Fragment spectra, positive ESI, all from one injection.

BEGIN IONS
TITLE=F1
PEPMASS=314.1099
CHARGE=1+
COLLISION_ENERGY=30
152.0568 999 C5H6N5O+
314.1092 11 C11H16N5O6+ (precursor)
END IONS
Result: Composition C11H16N5O6+; not identified further. A better scan would help confirm this. Retention 493 s.

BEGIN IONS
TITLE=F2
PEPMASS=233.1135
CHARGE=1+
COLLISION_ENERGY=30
104.0707 999 C4H10NO2+
216.0869 474 C9H14NO5+
170.0813 418 C8H12NO3+
233.1137 365 C9H17N2O5+ (precursor)
84.0445 303 C4H6NO+
86.0601 284 C4H8NO+
130.0500 194 C5H8NO3+
198.0763 159 C9H12NO4+
142.0501 89 C6H8NO3+
146.0602 62
152.0708 58 C8H10NO2+
215.1028 53 C9H15N2O4+
197.0922 34
187.1082 31
70.0654 17
96.0448 17
102.0549 16
141.0659 16
87.0442 15
169.0973 12
112.0869 11
END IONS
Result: [M+H]+ of C9H16N2O5; best candidate, uncertain: CC(CNC(=O)CCC(N)C(=O)O)C(=O)O. Retention 490 s.
Structure candidates for C9H16N2O5 [M+H]+, most likely first: CC(CNC(=O)CCC(N)C(=O)O)C(=O)O 0.55 | gamma-Glutamyl-GABA, NC(CCC(=O)NCCCC(=O)O)C(=O)O 0.14 | something else 0.31

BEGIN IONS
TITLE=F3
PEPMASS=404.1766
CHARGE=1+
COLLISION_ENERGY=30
120.0657 999 C4H10NO3+
74.0602 288 C3H8NO+
102.0551 172 C4H8NO2+
56.0498 54 C3H6N+
END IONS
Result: Tentative composition C14H30NO12+. Class: Carboxylic acids and derivatives. Retention 487 s.

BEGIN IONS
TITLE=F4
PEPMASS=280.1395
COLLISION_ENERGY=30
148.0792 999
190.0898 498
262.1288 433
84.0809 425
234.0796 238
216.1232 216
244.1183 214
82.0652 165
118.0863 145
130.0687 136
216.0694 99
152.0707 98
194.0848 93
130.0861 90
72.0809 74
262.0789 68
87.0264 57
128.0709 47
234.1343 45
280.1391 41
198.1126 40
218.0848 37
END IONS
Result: Ion C11H22NO7+, likely [M+H]+ of C11H21NO7; structure open. Some main peaks are unassigned, so the spectrum may be mixed. The spectrum may be mixed. Retention 485 s.

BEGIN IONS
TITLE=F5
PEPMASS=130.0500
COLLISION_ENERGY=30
84.0445 999 C4H6NO+
84.0638 351
130.0502 346 C5H8NO3+ (precursor)
83.0605 96
56.0498 53 C3H6N+
102.0553 46 C4H8NO2+
85.0284 13
113.1031 12
END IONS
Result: Ion C5H8NO3+, likely [M+H]+ of C5H7NO3; structure open. Retention 485 s.
Structure candidates, most likely first: glutamic acid, NC(CCC(=O)O)C(=O)O as [M+H-H2O]+ 0.19 | Pyroglutamic acid, O=C1CCC(C(=O)O)N1 as [M+H]+ 0.04 | 5-hydroxy-2,3-dihydro-1H-pyrrole-2-carboxylic acid, O=C(O)C1CC=C(O)N1 as [M+H]+ 0.03 | something else 0.74

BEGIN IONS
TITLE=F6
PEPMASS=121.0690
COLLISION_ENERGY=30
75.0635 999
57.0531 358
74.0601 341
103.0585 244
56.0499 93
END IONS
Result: Composition C4H10NO3+; not identified further. The selected precursor is its M+1 isotope peak. Retention 494 s.

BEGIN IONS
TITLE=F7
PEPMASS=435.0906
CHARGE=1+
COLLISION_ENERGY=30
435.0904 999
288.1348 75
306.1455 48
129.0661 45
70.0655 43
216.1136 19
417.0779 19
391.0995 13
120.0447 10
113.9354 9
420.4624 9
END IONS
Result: Mass differences fit CO2 to 391.0995. Low-mass fragments fit 129.0661 C5H9N2O2+, 70.0655 C4H8N+. Often a marker: 70.0655 (proline immonium); isomers are possible. No formula scored well. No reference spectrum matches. Retention 489 s.

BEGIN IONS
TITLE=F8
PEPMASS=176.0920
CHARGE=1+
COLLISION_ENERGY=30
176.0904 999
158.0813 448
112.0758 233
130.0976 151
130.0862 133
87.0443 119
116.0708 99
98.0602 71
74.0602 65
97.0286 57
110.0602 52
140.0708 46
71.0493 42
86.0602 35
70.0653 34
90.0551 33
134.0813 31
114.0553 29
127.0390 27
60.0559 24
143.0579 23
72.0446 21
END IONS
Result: Mass differences fit H2O to 158.0813, CH2O2 to 130.0862, C2H4O2 to 116.0708, CH2O2 + H2O to 112.0758. Low-mass fragments fit 158.0813 C7H12NO3+, 134.0813 C5H12NO3+, 130.0976 C5H12N3O+, 130.0862 C6H12NO2+, 116.0708 C5H10NO2+, 114.0553 C5H8NO2+, 112.0758 C6H10NO+, 110.0602 C6H8NO+, 98.0602 C5H8NO+, 90.0551 C3H8NO2+, 87.0443 C4H7O2+, 86.0602 C4H8NO+, 74.0602 C3H8NO+, 71.0493 C4H7O+, 70.0653 C4H8N+. No formula scored well. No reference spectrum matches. Retention 483 s.

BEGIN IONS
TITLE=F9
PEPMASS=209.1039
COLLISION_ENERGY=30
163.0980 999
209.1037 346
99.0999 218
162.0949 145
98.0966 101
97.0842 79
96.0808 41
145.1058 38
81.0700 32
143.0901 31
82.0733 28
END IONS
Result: Composition C8H18NO3S+; not identified further. The selected precursor is its M+1 isotope peak. Retention 489 s.

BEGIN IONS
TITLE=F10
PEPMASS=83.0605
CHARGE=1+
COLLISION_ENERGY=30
83.0605 999 C4H7N2+ (precursor)
56.0499 425 C3H6N+
54.0343 16
66.0340 9
55.0547 8
END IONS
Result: Tentatively Fomepizole, Cc1cn[nH]c1 or a related isomer (C4H6N2, [M+H]+). Class: Azoles. Retention 487 s.
Structure candidates for C4H6N2 [M+H]+, most likely first: Fomepizole, Cc1cn[nH]c1 0.40 | 4-methylimidazole, Cc1cnc[nH]1 0.05 | something else 0.55

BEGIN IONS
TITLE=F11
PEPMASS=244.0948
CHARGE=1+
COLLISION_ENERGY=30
72.0809 999 C4H10N+
244.0947 162 C7H19NO6P+ (precursor)
90.0915 49 C4H12NO+
70.0653 21
226.0846 12
115.0869 11
END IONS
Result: [M+H]+ of C7H18NO6P; best candidate, uncertain: CN(C)CCOP(=O)(O)OCC(O)CO. Class: Organic phosphoric acids and derivatives. Retention 490 s.
Structure candidates for C7H18NO6P [M+H]+, most likely first: CN(C)CCOP(=O)(O)OCC(O)CO 0.53 | something else 0.47

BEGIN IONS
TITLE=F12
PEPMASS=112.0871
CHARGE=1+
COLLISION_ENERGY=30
95.0605 999 C5H7N2+
70.0653 798 C4H8N+
112.0871 341 C5H10N3+ (precursor)
83.0605 90 C4H7N2+
68.0496 37
END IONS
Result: Likely Histamine, NCCc1c[nH]cn1 (C5H9N3, [M+H]+). Retention 487 s.
Structure candidates for C5H9N3 [M+H]+, most likely first: Histamine, NCCc1c[nH]cn1 0.80 | something else 0.20

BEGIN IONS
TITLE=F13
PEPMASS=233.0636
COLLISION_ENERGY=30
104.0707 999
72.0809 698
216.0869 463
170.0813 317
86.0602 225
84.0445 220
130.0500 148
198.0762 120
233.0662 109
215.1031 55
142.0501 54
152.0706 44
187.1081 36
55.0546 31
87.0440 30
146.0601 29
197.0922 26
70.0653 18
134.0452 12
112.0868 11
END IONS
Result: Low-mass fragments fit 142.0501 C6H8NO3+, 130.0500 C5H8NO3+, 86.0602 C4H8NO+, 84.0445 C4H6NO+. Often a marker: 84.0445 (glutamate or glutamine fragment); isomers are possible. No formula scored well. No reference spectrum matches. The spectrum may be mixed. Retention 492 s.

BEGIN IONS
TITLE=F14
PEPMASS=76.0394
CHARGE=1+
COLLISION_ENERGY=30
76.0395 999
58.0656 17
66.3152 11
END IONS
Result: Tentative composition C2H6NO2+. A better scan would help confirm this. Retention 495 s.

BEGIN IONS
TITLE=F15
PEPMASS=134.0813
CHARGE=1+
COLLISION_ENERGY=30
71.0493 999 C4H7O+
70.0654 737 C4H8N+
88.0758 725 C4H10NO+
134.0812 221 C5H12NO3+ (precursor)
70.0953 38
93.8981 32
END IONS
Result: Likely NC(CCCO)C(=O)O (C5H11NO3, [M+H]+). Class: Carboxylic acids and derivatives. Retention 495 s.
Structure candidates for C5H11NO3 [M+H]+, most likely first: NC(CCCO)C(=O)O 0.74 | something else 0.26

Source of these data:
Sample origin: Arabidopsis thaliana
Acquired on: Thermo Q Exactive HF hybrid Orbitrap
This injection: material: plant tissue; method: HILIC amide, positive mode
Data set: Arabidopsis Nit1 knockout metabolomics
